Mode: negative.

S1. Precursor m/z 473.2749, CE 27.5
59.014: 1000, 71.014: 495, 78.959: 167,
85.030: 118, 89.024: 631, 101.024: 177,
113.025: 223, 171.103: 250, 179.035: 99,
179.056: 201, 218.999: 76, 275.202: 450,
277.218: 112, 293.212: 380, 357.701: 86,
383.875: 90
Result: Ion formula probably C24H41O9-. Class: Fatty Acyls. Confidence 0.89.
Annotated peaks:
  59.014 C2H3O2-
  71.014 C3H3O2-
  85.030 C4H5O2-
  89.024 C3H5O3-
  101.024 C4H5O3-
  113.025 C5H5O3-
  171.103 C9H15O3-
  179.035 C9H7O4-
  179.056 C6H11O6-
  275.202 C18H27O2-
  277.218 C18H29O2-
  293.212 C18H29O3-

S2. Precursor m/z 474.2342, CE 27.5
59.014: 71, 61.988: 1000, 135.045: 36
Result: Ion formula probably C22H36NO10-. Confidence 0.74.
Annotated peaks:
  59.014 C2H3O2-

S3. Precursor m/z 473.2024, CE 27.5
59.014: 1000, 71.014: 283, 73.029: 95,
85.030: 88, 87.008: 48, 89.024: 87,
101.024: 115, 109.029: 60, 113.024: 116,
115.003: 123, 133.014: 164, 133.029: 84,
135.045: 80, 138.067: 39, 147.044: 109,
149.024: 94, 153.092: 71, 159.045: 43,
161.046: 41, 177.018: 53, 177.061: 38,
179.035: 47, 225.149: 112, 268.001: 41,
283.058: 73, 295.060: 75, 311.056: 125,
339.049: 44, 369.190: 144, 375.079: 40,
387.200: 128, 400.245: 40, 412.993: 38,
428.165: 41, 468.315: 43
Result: Ion formula probably C22H33O11-. Confidence 0.83.
Annotated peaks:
  59.014 C2H3O2-
  71.014 C3H3O2-
  73.029 C3H5O2-
  85.030 C4H5O2-
  87.008 C3H3O3-
  89.024 C3H5O3-
  101.024 C4H5O3-
  109.029 C6H5O2-
  113.024 C5H5O3-
  115.003 C4H3O4-
  133.014 C4H5O5-
  133.029 C8H5O2-
  135.045 C8H7O2-
  149.024 C8H5O3-
  153.092 C9H13O2-
  159.045 C10H7O2-
  161.046 C6H9O5-
  179.035 C9H7O4-
Candidates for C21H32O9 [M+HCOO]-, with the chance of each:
  Sphaeranthanolide, CC1=C2C3OC(=O)C(C)C3(O)CCC2(C)CCC1OC1OC(CO)C(O)C(O)C1O: 14%
  CC1=CCC(OC2OC(CO)C(O)C(O)C2O)C(C)=CC2OC(=O)C(C)C2C(O)C1: 10%
  other: 76%

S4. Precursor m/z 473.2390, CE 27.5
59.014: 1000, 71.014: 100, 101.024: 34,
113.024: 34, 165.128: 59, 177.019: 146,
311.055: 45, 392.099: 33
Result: Ion formula probably C23H37O10-. Confidence 0.51.
Annotated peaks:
  59.014 C2H3O2-
  71.014 C3H3O2-
  165.128 C11H17O-
  177.019 C9H5O4-

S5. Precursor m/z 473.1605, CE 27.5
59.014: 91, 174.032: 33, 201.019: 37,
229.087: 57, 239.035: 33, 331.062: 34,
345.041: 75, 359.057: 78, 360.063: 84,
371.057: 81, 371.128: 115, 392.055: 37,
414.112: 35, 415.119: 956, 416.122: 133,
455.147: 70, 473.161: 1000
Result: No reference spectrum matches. Tentative formulas, best first: C20H29N2O9S-, score 0.17. Fragments with one fitting formula: 59.014 C2H3O2-.

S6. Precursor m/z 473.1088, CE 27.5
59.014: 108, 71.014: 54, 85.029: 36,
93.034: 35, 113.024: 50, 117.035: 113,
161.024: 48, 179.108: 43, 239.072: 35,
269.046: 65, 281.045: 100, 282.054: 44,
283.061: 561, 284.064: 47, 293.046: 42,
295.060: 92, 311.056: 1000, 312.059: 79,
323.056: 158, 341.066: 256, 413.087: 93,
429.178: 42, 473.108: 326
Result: Likely Vitexin 2''-acetate, CC(=O)OC1C(c2c(O)cc(O)c3c(=O)cc(-c4ccc(O)cc4)oc23)OC(CO)C(O)C1O or a close isomer (C23H22O11, [M-H]-). Class: Flavonoids. Confidence 0.83.
Annotated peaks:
  59.014 C2H3O2-
  71.014 C3H3O2-
  113.024 C5H5O3-
  117.035 C8H5O-
  161.024 C9H5O3-
  179.108 C11H15O2-
  269.046 C15H9O5-
  281.045 C16H9O5-
  283.061 C16H11O5-
  293.046 C17H9O5-
  311.056 C17H11O6-
  341.066 C18H13O7-
  413.087 C21H17O9- loss of C2H4O2
  473.108 C23H21O11- precursor

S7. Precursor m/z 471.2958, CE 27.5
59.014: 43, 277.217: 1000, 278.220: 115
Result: Ion C25H43O8-, likely [M-H]- of C25H44O8; structure open. Confidence 0.72.
Annotated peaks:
  59.014 C2H3O2-
  277.217 C18H29O2-

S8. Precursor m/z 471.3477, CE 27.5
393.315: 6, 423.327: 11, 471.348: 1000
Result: Ion formula C30H47O4-; adduct and structure open. Class: Prenol lipids. Confidence 1.00.
Annotated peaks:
  423.327 C29H43O2- loss of CH4O2
  471.348 C30H47O4- precursor

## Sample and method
Organism listed for the study: Ficus carica
Instrument: Q Exactive
Project: Reference metabolome of Ficus carica, several tissues, redundant spectra removed
